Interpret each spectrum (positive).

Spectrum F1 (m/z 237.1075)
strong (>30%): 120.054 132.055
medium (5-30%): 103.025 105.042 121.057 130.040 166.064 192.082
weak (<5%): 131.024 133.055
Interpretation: By mass alone: 132.055 C7H6N3+, 130.040 C7H4N3+. RT = 57 s

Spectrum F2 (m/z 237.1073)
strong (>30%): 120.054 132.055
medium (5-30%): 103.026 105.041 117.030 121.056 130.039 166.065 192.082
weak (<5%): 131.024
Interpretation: By mass alone: 132.055 C7H6N3+, 130.039 C7H4N3+. RT = 58 s

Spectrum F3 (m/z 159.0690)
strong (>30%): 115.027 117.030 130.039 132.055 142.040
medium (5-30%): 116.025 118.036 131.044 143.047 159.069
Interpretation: No confident match or formula. RT = 58 s

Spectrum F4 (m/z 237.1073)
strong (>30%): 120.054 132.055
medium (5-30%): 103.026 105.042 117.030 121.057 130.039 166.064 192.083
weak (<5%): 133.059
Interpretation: By mass alone: 132.055 C7H6N3+, 130.039 C7H4N3+. RT = 60 s

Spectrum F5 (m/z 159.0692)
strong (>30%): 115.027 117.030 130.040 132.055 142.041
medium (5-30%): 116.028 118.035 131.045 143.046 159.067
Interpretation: Not annotated. RT = 61 s

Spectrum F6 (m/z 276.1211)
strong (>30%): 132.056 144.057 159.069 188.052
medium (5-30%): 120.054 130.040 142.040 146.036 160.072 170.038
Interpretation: By mass alone: 132.056 C7H6N3+, 130.040 C7H4N3+. RT = 70 s

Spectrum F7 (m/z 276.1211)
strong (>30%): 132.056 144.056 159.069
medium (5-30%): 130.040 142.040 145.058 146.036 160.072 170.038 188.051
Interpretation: By mass alone: 132.056 C7H6N3+, 130.040 C7H4N3+. RT = 71 s

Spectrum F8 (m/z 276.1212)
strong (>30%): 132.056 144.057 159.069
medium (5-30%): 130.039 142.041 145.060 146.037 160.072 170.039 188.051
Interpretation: By mass alone: 132.056 C7H6N3+, 130.039 C7H4N3+. RT = 73 s

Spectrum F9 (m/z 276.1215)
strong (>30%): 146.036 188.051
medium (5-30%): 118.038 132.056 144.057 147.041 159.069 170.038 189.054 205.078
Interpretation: By mass alone: 132.056 C7H6N3+. RT = 103 s

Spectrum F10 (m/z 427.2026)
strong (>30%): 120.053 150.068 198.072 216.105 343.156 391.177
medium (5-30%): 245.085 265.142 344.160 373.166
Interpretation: Unassigned. RT = 107 s

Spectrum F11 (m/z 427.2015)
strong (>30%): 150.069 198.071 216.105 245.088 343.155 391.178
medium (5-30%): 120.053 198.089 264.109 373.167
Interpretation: Mass differences fit 2 H2O to 391.178, 3 H2O to 373.167. RT = 108 s

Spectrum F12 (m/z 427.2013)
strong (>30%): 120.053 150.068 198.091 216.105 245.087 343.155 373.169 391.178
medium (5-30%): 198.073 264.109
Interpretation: Mass differences fit 2 H2O to 391.178, 3 H2O to 373.169. RT = 111 s

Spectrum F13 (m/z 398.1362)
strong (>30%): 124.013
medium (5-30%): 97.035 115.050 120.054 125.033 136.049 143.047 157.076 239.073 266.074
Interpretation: By mass alone: 157.076 C10H9N2+, 115.050 C4H7N2O2+. RT = 113 s

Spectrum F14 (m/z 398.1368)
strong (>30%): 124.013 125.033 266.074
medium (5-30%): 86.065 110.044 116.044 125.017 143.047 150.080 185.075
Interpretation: No annotation. RT = 125 s

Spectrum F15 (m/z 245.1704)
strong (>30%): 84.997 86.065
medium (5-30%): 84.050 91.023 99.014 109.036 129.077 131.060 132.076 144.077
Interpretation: By mass alone: 144.077 C5H10N3O2+. RT = 126 s

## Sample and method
Species: Agaricus thiersii
Mass spectrometer: impact HD
Setting: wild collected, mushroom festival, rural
Material: mushroom fruiting body tissue
Extract: methanol
Title: Mount Pisgah Mushrooms 2019 Samples
